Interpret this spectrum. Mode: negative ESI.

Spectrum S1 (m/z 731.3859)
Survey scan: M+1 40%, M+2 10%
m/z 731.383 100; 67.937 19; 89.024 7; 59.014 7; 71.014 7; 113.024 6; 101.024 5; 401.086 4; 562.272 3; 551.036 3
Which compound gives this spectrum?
Tentative composition C36H59O15-. This scan alone may not settle the call. RT 683 s. Energy setting: 30.
Peak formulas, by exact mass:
731.383 = C36H59O15- (precursor)
113.024 = C5H5O3-
101.024 = C4H5O3-
89.024 = C3H5O3-
71.014 = C3H3O2-
59.014 = C2H3O2-

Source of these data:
MS platform: Thermo Scientific Q Exactive Plus
